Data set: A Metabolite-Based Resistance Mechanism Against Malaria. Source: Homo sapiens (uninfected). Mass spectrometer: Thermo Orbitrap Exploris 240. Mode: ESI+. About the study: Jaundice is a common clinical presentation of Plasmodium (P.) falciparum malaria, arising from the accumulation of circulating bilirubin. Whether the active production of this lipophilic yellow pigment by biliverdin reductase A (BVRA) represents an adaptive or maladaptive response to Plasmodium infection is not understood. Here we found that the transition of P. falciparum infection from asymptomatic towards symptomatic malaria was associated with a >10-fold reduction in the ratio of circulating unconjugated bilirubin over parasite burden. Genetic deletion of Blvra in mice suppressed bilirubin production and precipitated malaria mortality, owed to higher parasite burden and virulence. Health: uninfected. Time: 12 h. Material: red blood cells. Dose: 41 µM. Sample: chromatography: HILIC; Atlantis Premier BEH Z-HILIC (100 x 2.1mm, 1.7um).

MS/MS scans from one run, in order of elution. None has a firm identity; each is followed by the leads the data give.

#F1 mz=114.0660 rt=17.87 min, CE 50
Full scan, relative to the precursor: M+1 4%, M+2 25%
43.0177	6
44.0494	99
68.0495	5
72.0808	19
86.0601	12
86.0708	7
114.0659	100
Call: [M+H]+ of C4H7N3O, probably Creatinine, CN1CC(=O)NC1=N. Likely class: Carboxylic acids and derivatives.
Chance of each structure for C4H7N3O [M+H]+: Creatinine, CN1CC(=O)NC1=N, p=0.87; not listed, p=0.13
Fragment ions: 43.0177 = C2H3O+ (C2H5N3 lost); 44.0494 = C2H6N+ (C2H2N2O lost); 86.0708 = C3H8N3+ (CO lost); 114.0659 = precursor

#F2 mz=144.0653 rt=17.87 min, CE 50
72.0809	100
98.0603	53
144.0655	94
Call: Likely formula C6H9NO3 ([M+H]+, ion C6H10NO3+). This scan alone may not settle the call. The spectrum may be mixed.
Chance of each structure for C6H9NO3 [M+H]+: Trimethadione, CN1C(=O)OC(C)(C)C1=O, p=0.35; not listed, p=0.65
Fragment ions: 72.0809 = C4H10N+ (C2O3 lost); 98.0603 = C5H8NO+ (CH2O2 lost); 144.0655 = precursor

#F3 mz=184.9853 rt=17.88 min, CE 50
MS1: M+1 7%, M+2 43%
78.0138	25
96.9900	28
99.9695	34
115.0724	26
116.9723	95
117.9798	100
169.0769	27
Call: Likely inorganic or metal-containing ion. This scan alone may not settle the call.

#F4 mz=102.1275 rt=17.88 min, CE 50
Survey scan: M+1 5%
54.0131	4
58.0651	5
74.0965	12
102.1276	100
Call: Likely formula C6H15N ([M+H]+, ion C6H16N+). Likely class: Organonitrogen compounds.
Chance of each structure for C6H15N [M+H]+: Triethylamine, CCN(CC)CC, p=0.43; hexylamine, CCCCCCN, p=0.14; methanidyl(pentan-2-yl)azanium, [CH2-][NH2+]C(C)CCC, p=0.05; not listed, p=0.38
Fragment ions: 58.0651 = C3H8N+ (C3H8 lost); 74.0965 = C4H12N+ (C2H4 lost); 102.1276 = precursor

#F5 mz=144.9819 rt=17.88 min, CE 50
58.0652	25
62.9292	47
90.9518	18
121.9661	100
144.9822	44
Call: Likely inorganic or metal-containing ion. The spectrum may be mixed.

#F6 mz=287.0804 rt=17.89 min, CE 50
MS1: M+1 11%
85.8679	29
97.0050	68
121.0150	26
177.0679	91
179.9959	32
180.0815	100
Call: Ion formula probably C9H21O6P2+. This scan alone may not settle the call.

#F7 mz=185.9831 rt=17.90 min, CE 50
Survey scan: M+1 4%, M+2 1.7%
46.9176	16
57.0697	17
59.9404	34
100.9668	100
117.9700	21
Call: Likely inorganic or metal-containing ion.

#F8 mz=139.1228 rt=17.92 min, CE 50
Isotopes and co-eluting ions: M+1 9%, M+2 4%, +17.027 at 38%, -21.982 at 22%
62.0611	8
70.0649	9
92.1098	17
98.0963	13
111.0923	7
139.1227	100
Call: Ion formula C8H15N2+; adduct and structure open.
Fragment ions: 70.0649 = C4H8N+ (C4H7N lost); 98.0963 = C6H12N+ (C2H3N lost); 111.0923 = C6H11N2+ (C2H4 lost); 139.1227 = precursor

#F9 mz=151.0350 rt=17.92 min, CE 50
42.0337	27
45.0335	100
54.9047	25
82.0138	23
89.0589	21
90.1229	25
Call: Small ions: 45.0335 C2H5O+. The spectrum may be mixed.

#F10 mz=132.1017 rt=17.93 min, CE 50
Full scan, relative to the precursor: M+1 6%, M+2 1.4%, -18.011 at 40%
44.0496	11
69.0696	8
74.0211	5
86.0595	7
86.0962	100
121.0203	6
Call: [M+H]+ of C6H13NO2; probably Leucine, CC(C)CC(N)C(=O)O or a near isomer. Likely class: Carboxylic acids and derivatives.
Chance of each structure for C6H13NO2 [M+H]+: Leucine, CC(C)CC(N)C(=O)O, p=0.82; not listed, p=0.18
Fragment ions: 44.0496 = C2H6N+ (C4H8O2 lost); 69.0696 = C5H9+ (CH5NO2 lost); 86.0595 = C4H8NO+ (C2H6O lost); 86.0962 = C5H12N+ (CH2O2 lost)

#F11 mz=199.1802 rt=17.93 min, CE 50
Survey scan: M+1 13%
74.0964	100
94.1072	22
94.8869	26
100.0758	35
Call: Likely formula C11H22N2O ([M+H]+, ion C11H23N2O+). Likely class: Organic carbonic acids and derivatives.
Chance of each structure for C11H22N2O [M+H]+: 3-cyclohexyl-1,1-diethylurea, CCN(CC)C(=O)NC1CCCCC1, p=0.37; not listed, p=0.63
Fragment ions: 74.0964 = C4H12N+; 100.0758 = C5H10NO+ (C6H13N lost)

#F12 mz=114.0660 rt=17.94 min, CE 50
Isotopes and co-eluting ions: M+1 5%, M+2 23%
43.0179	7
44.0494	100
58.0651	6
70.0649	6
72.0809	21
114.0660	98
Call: [M+H]+ of C4H7N3O, probably Creatinine, CN1CC(=O)NC1=N. Likely class: Carboxylic acids and derivatives.
Chance of each structure for C4H7N3O [M+H]+: Creatinine, CN1CC(=O)NC1=N, p=0.87; not listed, p=0.13
Fragment ions: 43.0179 = C2H3O+ (C2H5N3 lost); 44.0494 = C2H6N+ (C2H2N2O lost); 58.0651 = C3H8N+ (CN2O lost); 114.0660 = precursor

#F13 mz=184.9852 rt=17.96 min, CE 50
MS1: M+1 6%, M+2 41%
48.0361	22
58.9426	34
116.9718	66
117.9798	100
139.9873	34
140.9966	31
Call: Likely inorganic or metal-containing ion.

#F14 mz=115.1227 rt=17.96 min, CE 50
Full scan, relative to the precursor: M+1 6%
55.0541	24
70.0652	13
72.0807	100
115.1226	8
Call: Likely formula C6H14N2 ([M+H]+, ion C6H15N2+).
Chance of each structure for C6H14N2 [M+H]+: 2,4,5-trimethylimidazolidine, CC1NC(C)C(C)N1, p=0.05; 2-methyl-1,3-diazepane, CC1NCCCCN1, p=0.04; N'-ethenylbutane-1,4-diamine, C=CNCCCCN, p=0.04; 2-(aziridin-1-yl)-2-methylpropan-1-amine, CC(C)(CN)N1CC1, p=0.03; not listed, p=0.84
Fragment ions: 55.0541 = C4H7+ (C2H8N2 lost); 70.0652 = C4H8N+ (C2H7N lost); 72.0807 = C4H10N+ (C2H5N lost); 115.1226 = precursor

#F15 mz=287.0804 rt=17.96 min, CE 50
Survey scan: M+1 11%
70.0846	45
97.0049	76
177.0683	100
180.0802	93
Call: Ion formula probably C9H21O6P2+. This scan alone may not settle the call.
